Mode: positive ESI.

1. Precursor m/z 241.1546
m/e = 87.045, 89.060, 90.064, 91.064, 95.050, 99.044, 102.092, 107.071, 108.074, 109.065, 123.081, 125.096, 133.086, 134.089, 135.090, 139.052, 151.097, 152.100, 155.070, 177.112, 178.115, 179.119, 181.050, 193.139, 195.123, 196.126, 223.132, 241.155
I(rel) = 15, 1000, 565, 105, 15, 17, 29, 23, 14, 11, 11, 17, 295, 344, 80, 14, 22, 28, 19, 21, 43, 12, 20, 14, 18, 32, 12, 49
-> Small ions: 133.086 C6H13O3+, 89.060 C4H9O2+. Often a marker: 133.086 (polyethylene glycol unit), 89.060 (polyethylene glycol unit); isomers are possible. No formula scored well. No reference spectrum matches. It comes off at 62 s.

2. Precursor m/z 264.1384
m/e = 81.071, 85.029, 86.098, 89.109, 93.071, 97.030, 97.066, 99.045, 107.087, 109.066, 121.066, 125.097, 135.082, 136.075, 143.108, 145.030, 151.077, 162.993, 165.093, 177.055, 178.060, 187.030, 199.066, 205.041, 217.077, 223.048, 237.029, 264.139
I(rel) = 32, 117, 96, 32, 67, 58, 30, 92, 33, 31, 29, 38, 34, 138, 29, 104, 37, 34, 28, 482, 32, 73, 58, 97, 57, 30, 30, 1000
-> Small ions: 143.108 C8H15O2+, 85.029 C4H5O2+. No formula scored well. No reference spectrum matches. It comes off at 64 s.

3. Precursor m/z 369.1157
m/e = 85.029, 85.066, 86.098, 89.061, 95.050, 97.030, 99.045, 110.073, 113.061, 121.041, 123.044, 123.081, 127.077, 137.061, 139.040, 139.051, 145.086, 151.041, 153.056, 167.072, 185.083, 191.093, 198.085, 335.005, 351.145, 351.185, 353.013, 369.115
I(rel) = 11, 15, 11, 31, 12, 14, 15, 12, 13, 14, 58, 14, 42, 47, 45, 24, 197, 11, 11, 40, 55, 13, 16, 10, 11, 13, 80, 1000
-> Reads as magnesium adduct ion (MgC13H26O8Cl+). It comes off at 106 s.

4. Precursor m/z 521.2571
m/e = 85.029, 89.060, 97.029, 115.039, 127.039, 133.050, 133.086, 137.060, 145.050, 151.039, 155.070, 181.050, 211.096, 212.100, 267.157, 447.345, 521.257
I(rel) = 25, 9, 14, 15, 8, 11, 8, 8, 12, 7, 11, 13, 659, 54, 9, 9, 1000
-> C22H42NaO12+; most likely C22H42O12 as [M+Na]+. No structure assigned. This ion alone may not settle the call. It comes off at 136 s.
Peak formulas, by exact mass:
  m/z 211.096 C11H15O4+
  m/z 521.257 precursor

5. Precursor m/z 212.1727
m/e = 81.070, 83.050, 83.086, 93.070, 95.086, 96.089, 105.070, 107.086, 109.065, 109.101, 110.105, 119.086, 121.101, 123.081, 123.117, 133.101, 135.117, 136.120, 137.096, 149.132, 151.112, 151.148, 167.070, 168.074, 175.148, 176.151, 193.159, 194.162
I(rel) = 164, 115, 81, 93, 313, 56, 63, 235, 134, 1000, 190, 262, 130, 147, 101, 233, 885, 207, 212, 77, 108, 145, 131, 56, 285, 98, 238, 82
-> C13H23O2+; most likely C13H22O2 as [M+H]+. No structure assigned. What was isolated is the M+1 isotope of that ion. It comes off at 167 s.

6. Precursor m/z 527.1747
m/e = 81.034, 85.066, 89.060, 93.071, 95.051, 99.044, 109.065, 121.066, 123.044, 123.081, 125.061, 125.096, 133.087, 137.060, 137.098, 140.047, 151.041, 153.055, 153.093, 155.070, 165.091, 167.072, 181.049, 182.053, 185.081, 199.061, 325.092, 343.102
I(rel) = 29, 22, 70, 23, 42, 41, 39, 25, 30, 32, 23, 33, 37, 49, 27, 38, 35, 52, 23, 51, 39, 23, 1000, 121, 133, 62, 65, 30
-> [M+H]+ of C24H30O13; a weak lead is COc1cc(C(=O)OCC2OC(Oc3cc(OC)c(OC)c(OC)c3)C(O)C(O)C2O)cc(OC)c1O or something close to it. It comes off at 181 s.
Peak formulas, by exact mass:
  m/z 89.060 C4H9O2+
  m/z 99.044 C5H7O2+
  m/z 137.060 C8H9O2+
  m/z 153.055 C8H9O3+
  m/z 155.070 C8H11O3+
  m/z 181.049 C9H9O4+
  m/z 185.081 C9H13O4+
  m/z 199.061 C9H11O5+
  m/z 325.092 C15H17O8+
Structure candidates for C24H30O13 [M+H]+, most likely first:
  COc1cc(C(=O)OCC2OC(Oc3cc(OC)c(OC)c(OC)c3)C(O)C(O)C2O)cc(OC)c1O 0.12
  COc1cc(OC)c(OC2OC(COC(=O)c3cc(OC)c(O)c(OC)c3)C(O)C(O)C2O)c(OC)c1 (in silico) 0.04
  not listed 0.84

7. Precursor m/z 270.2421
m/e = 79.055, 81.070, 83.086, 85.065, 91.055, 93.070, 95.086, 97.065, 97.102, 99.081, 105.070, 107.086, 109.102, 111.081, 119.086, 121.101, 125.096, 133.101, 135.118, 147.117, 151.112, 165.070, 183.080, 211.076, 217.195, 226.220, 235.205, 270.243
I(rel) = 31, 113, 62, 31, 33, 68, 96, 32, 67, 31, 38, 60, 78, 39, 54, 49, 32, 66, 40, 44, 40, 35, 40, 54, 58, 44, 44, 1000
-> Ion formula probably C16H32NO2+. It comes off at 247 s.
Peak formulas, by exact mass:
  m/z 79.055 C6H7+
  m/z 81.070 C6H9+
  m/z 83.086 C6H11+
  m/z 85.065 C5H9O+
  m/z 91.055 C7H7+
  m/z 93.070 C7H9+
  m/z 95.086 C7H11+
  m/z 97.065 C6H9O+
  m/z 97.102 C7H13+
  m/z 99.081 C6H11O+
  m/z 105.070 C8H9+
  m/z 107.086 C8H11+
  m/z 109.102 C8H13+
  m/z 111.081 C7H11O+
  m/z 119.086 C9H11+
  m/z 121.101 C9H13+
  m/z 133.101 C10H13+
  m/z 147.117 C11H15+
  m/z 217.195 C16H25+ (loss of 2 H2O + NH3)
  m/z 235.205 C16H27O+ (loss of H2O + NH3)
  m/z 270.243 precursor

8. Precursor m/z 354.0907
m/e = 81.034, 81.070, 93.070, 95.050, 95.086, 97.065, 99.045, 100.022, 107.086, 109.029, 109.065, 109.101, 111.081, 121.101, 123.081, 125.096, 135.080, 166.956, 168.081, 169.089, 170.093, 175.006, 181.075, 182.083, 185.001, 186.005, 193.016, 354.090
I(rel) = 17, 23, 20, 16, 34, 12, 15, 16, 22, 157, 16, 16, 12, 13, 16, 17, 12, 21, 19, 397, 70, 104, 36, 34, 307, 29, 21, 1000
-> [M+H]+ of C18H15N3O3S; a weak lead is 3-[(4-anilinophenyl)diazenyl]benzene-1-sulfonic acid, O=S(=O)(O)c1cccc(N=Nc2ccc(Nc3ccccc3)cc2)c1 or something close to it. It comes off at 248 s.
Peak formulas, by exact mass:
  m/z 81.034 C5H5O+
  m/z 81.070 C6H9+
  m/z 93.070 C7H9+
  m/z 95.050 C6H7O+
  m/z 100.022 C4H6NS+
  m/z 107.086 C8H11+
  m/z 109.029 C6H5O2+
  m/z 109.065 C7H9O+
  m/z 169.089 C12H11N+•
  m/z 181.075 C12H9N2+
  m/z 185.001 C6H5N2O3S+
  m/z 354.090 precursor
Structure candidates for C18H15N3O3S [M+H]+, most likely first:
  4-[(4-anilinophenyl)diazenyl]benzenesulfonic acid, O=S(=O)(O)c1ccc(N=Nc2ccc(Nc3ccccc3)cc2)cc1 0.13
  3-[(4-anilinophenyl)diazenyl]benzene-1-sulfonic acid, O=S(=O)(O)c1cccc(N=Nc2ccc(Nc3ccccc3)cc2)c1 0.12
  not listed 0.75

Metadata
Listed for the study as a whole: Homo sapiens, environmental samples
Mass spectrometer: Orbitrap (Q-Exactive)
Preparation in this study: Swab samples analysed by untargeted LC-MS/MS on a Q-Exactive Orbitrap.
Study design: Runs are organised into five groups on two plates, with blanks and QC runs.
Sample: material: swab
